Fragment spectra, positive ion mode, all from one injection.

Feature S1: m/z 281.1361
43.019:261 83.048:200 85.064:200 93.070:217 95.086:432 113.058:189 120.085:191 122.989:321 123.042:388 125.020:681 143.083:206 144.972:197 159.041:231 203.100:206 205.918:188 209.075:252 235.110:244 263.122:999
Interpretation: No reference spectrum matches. Formula: undetermined. By mass alone: 95.086 C7H11+, 93.070 C7H9+, 43.019 C2H3O+.

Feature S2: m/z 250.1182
45.032:356 97.062:383 98.985:202 124.051:360[C5H6N3O+ loss of C7H10O2] 133.928:323 137.058:999 145.065:255[C10H9O+ loss of C2H7N3O2] 146.990:402 176.084:277 187.104:257 188.825:286 189.054:253[C11H9O3+ loss of CH7N3] 189.090:429 190.084:328[C11H12NO2+ loss of CH4N2O] 191.104:408 204.113:319[C11H14N3O+ loss of CH2O2] 215.102:269 232.113:405
Interpretation: C12H16N3O3+; most likely C12H15N3O3 as [M+H]+. No structure assigned. Estimated probability 0.79.

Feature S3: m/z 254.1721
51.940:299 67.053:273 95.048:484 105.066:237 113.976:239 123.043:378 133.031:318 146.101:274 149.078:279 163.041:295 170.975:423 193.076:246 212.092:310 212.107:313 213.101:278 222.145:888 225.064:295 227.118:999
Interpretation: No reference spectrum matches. Formula: undetermined. Mass differences fit CH4O to 222.145.

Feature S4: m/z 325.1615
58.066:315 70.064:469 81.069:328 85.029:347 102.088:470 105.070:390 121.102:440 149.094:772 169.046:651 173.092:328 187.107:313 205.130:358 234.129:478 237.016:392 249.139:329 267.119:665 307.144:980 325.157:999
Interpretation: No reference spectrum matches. Formula: undetermined. By mass alone: 121.102 C9H13+, 105.070 C8H9+, 85.029 C4H5O2+, 70.064 C4H8N+, 58.066 C3H8N+.

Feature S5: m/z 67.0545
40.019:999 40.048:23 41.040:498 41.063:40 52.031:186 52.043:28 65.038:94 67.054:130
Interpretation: The ion is C5H7+. Possibly formed in the source. Some main peaks are unassigned, so the spectrum may be mixed.

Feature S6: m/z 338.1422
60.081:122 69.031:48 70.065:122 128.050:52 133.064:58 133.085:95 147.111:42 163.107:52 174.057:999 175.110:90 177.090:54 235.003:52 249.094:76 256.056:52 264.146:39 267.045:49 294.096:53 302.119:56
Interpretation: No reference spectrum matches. Formula: undetermined. By mass alone: 128.050 C9H6N+, 70.065 C4H8N+, 60.081 C3H10N+.

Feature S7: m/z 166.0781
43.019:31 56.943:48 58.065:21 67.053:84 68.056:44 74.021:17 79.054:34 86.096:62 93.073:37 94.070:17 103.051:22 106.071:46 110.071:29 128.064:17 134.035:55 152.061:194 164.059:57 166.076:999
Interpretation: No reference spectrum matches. Formula: undetermined. By mass alone: 86.096 C5H12N+.

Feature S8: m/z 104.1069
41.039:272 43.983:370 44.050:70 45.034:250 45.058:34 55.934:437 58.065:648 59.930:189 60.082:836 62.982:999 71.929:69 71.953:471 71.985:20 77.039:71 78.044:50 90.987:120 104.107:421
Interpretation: The ion is C5H14NO+. Some main peaks are unassigned, so the spectrum may be mixed.

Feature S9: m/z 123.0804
41.038:184[C3H5+ loss of C5H6O] 43.018:916[C2H3O+ loss of C6H8] 44.992:104 46.988:379 51.022:113[C4H3+ loss of C4H8O] 55.055:211[C4H7+ loss of C4H4O] 55.935:375 65.037:106[C5H5+ loss of C3H6O] 67.055:449[C5H7+ loss of C3H4O] 77.039:414[C6H5+ loss of C2H6O] 79.055:341[C6H7+ loss of C2H4O] 80.060:154 81.069:450[C6H9+ loss of C2H2O] 81.938:999 95.062:225 95.086:203[C7H11+ loss of CO] 105.006:112 123.080:785[C8H11O+ (precursor)]
Interpretation: C8H11O+; most likely C8H10O as [M+H]+. No structure assigned. Estimated probability 0.78.

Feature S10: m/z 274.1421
86.096:136[C5H12N+ loss of C11H8O3] 96.936:46 112.076:44[C6H10NO+ loss of C10H10O2] 115.052:89 123.043:175[C7H7O2+ loss of C9H13NO] 125.021:55 133.066:98 147.044:101[C9H7O2+ loss of C7H13NO] 156.890:72 161.059:113[C10H9O2+ loss of C6H11NO] 165.872:75 165.986:63 168.861:69 171.039:46 181.865:53 189.054:999[C11H9O3+ loss of C5H11N] 197.043:95 274.145:164[C16H20NO3+ (precursor)]
Interpretation: C16H20NO3+; most likely C16H19NO3 as [M+H]+. No structure assigned. Estimated probability 0.88.
Structure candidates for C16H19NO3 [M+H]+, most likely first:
- O=C(C=CC=Cc1ccc(O)c(O)c1)N1CCCCC1 (0.20)
- not listed (0.80)

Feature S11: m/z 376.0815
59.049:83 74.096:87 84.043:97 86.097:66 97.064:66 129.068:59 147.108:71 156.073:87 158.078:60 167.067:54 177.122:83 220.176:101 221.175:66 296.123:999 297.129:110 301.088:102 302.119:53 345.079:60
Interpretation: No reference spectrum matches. Formula: undetermined. By mass alone: 86.097 C5H12N+, 74.096 C4H12N+, 59.049 C3H7O+.

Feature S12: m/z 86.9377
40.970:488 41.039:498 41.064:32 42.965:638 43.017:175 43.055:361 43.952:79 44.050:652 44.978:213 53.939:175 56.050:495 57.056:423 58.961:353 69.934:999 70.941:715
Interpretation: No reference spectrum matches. Formula: undetermined.

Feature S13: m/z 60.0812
42.034:735 43.017:204 43.036:93 44.049:999[C2H6N+ loss of CH4] 45.057:530 55.009:24 60.081:650[C3H10N+ (precursor)]
Interpretation: The ion is C3H10N+. Possibly formed in the source. Estimated probability 0.98.

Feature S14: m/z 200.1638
41.039:401[C3H5+ loss of C8H17NO2] 42.034:185[C2H4N+ loss of C9H18O2] 43.054:240[C3H7+ loss of C8H15NO2] 45.033:216[C2H5O+ loss of C9H17NO] 55.934:192 57.071:306 59.049:291[C3H7O+ loss of C8H15NO] 67.054:648[C5H7+ loss of C6H15NO2] 70.063:231 71.049:264[C4H7O+ loss of C7H15NO] 72.936:220 81.034:214[C5H5O+ loss of C6H17NO] 81.070:999[C6H9+ loss of C5H13NO2] 85.063:184[C5H9O+ loss of C6H13NO] 86.095:234 95.085:826[C7H11+ loss of C4H11NO2] 115.054:366 168.865:653
Interpretation: Tentative composition C11H22NO2+. Estimated probability 0.59.

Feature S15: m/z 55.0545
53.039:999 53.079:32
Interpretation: Tentative composition C4H7+. Possibly formed in the source.

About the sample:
Species: Homo sapiens
Acquired on: 6545 Q-TOF LC/MS
Project: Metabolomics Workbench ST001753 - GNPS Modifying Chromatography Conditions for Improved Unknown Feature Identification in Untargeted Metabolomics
